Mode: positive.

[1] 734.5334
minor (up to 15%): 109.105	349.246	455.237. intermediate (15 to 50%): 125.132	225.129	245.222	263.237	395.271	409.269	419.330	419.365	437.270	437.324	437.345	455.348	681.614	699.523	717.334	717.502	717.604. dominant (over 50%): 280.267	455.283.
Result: Low-mass fragments fit 125.132 C9H17+. RT = 8.5 min

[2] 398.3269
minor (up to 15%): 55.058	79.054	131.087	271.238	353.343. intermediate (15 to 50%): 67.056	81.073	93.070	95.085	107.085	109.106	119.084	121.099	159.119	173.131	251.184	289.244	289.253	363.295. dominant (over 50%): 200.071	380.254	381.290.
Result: Tentative composition C23H44NO4+. RT = 8.7 min

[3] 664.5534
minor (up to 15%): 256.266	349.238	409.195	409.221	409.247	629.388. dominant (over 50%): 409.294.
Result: Formula candidates: C40H74NO6+ 0.48. RT = 8.7 min

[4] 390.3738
minor (up to 15%): 79.056	95.085 [C7H11+]	119.089	131.051	135.081 [C9H11O+]	145.065	156.137	159.079	207.109. intermediate (15 to 50%): 67.059	105.071 [C8H9+]	121.066 [C8H9O+]	130.158	147.080 [C10H11O+]	173.084	181.086	198.185 [C12H24NO+ (C14H24 lost)]	373.185. dominant (over 50%): 107.051 [C7H7O+]	133.065 [C9H9O+]	163.075	390.370 [C26H48NO+ precursor].
Result: Likely formula C26H47NO ([M+H]+, ion C26H48NO+). RT = 8.8 min.
Possible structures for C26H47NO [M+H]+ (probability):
  N-octyloctadeca-9,12,15-trienamide, CCC=CCC=CCC=CCCCCCCCC(=O)NCCCCCCCC: 23%
  CCC=CCC=CCC=CCCCCCCCC(=O)N(CCCC)CCCC (in silico): 4%
  other: 73%

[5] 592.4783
minor (up to 15%): 67.058	81.072	97.106	109.102 [C8H13+]	121.101 [C9H13+]	135.117 [C10H15+]	269.245	282.281 [C18H36NO+]	311.161	340.193	365.385	451.378. intermediate (15 to 50%): 95.087 [C7H11+]	359.372	377.380	413.393	413.409. dominant (over 50%): 395.387 [C26H51O2+ (C6H15NO6 lost)].
Result: Tentative composition C32H66NO8+. Another ion of the same compound would help confirm this. RT = 8.8 min

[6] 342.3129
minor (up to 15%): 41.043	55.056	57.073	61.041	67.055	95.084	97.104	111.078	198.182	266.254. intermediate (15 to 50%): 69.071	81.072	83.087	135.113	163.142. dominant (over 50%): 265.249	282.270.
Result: Low-mass fragments fit 83.087 C6H11+, 81.072 C6H9+, 69.071 C5H9+, 67.055 C5H7+, 55.056 C4H7+. RT = 8.8 min

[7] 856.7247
minor (up to 15%): 135.119 [C10H15+]	247.244 [C18H31+]	293.263	359.368 [C26H47+]	377.392	433.898	434.403 [C28H52NO2+]	563.550	574.555 [C38H72NO2+]	575.456 [C32H63O8+]	576.035. intermediate (15 to 50%): 265.255 [C18H33O+]	413.404	434.904	575.041	575.532. dominant (over 50%): 282.278 [C18H36NO+]	395.391 [C26H51O2+].
Result: A weak lead: HexCer 44:0;O4, C50H99NO10, [M+H-H2O]+. RT = 8.8 min

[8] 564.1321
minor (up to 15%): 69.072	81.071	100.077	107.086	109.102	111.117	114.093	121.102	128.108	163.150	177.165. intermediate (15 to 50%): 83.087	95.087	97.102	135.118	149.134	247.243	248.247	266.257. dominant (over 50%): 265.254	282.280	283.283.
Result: Low-mass fragments fit 163.150 C12H19+, 149.134 C11H17+, 135.118 C10H15+, 121.102 C9H13+, 111.117 C8H15+, 109.102 C8H13+, 107.086 C8H11+, 97.102 C7H13+, 95.087 C7H11+, 83.087 C6H11+, 81.071 C6H9+. RT = 8.8 min

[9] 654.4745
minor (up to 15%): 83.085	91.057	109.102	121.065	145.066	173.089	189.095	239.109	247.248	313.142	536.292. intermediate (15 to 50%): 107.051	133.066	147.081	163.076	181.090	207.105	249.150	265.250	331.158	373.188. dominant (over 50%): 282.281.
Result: Low-mass fragments fit 109.102 C8H13+, 83.085 C6H11+. RT = 8.8 min

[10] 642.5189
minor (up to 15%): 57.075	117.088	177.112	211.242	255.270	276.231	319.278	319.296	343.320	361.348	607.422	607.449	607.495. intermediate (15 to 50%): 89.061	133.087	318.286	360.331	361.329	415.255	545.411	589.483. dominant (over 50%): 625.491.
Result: Neutral losses: NH3 to 625.491. Low-mass fragments fit 89.061 C4H9O2+. RT = 8.9 min

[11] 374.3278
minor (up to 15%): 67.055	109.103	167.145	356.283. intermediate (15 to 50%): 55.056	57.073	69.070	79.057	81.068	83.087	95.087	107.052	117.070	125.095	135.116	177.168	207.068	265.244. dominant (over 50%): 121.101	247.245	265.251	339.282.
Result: Ion formula C21H44NO4+; adduct and structure open. This scan alone may not settle the call. Much of the strong signal is not assigned to this ion. RT = 9.0 min

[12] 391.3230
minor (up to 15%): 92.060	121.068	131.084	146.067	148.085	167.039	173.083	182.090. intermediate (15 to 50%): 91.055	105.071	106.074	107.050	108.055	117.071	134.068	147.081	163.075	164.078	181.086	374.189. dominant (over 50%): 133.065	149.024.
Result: Low-mass fragments fit 105.071 C8H9+, 91.055 C7H7+. RT = 9.0 min

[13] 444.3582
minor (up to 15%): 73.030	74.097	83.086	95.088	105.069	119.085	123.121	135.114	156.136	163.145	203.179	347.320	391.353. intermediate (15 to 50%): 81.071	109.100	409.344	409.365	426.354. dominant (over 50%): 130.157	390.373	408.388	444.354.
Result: Low-mass fragments fit 83.086 C6H11+, 81.071 C6H9+, 74.097 C4H12N+. RT = 9.0 min

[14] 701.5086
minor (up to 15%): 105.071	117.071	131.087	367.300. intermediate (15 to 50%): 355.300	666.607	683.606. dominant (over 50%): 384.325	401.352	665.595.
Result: Low-mass fragments fit 131.087 C10H11+, 105.071 C8H9+. RT = 9.3 min

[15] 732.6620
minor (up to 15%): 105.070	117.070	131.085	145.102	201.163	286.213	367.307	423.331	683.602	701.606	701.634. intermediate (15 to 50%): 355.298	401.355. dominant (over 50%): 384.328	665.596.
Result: Low-mass fragments fit 117.070 C9H9+, 105.070 C8H9+. RT = 9.3 min

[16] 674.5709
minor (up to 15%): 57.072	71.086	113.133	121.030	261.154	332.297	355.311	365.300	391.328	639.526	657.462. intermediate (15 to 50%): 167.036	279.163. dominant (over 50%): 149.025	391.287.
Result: Low-mass fragments fit 113.133 C8H17+, 71.086 C5H11+. RT = 9.3 min

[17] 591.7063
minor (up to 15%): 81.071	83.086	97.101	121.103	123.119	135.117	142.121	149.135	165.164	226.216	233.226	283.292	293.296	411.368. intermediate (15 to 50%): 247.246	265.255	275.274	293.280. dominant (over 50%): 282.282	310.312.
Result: Low-mass fragments fit 97.101 C7H13+, 83.086 C6H11+, 81.071 C6H9+. RT = 9.3 min

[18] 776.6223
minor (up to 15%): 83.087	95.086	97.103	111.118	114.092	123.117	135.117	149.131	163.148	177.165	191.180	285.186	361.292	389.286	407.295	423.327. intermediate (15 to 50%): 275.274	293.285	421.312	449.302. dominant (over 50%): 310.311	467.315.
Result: Low-mass fragments fit 135.117 C10H15+, 123.117 C9H15+, 111.118 C8H15+, 97.103 C7H13+, 95.086 C7H11+, 83.087 C6H11+. RT = 9.4 min

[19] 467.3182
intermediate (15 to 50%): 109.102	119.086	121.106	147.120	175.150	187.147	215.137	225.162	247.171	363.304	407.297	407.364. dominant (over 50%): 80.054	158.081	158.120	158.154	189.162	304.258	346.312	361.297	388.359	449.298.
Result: Neutral losses: C2H4O2 to 407.297. Low-mass fragments fit 119.086 C9H11+, 109.102 C8H13+. RT = 9.4 min

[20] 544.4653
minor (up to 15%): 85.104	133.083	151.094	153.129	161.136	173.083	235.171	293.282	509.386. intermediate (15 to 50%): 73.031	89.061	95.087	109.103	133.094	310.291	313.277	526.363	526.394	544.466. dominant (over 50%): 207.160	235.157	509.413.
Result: Low-mass fragments fit 153.129 C10H17O+, 95.087 C7H11+, 89.061 C4H9O2+. RT = 9.4 min

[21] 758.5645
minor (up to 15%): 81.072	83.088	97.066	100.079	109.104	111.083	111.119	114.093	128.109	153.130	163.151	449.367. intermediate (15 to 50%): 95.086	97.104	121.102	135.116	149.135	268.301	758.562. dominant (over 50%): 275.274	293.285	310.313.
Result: Low-mass fragments fit 128.109 C7H14NO+, 121.102 C9H13+, 111.119 C8H15+. RT = 9.4 min

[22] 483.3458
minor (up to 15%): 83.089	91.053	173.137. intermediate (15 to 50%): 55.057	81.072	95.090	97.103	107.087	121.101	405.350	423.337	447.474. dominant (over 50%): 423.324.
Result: Neutral losses: C2H4O2 to 423.324. Low-mass fragments fit 107.087 C8H11+. RT = 9.4 min

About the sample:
Source given for the study: unidentified soil organisms
Instrument: TripleTOF 5600
Study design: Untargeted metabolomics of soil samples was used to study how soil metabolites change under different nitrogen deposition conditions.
Method: positive mode, TripleTOF 5600
Material: soil
Data set: Nitrogen deposition soil samples
Accession: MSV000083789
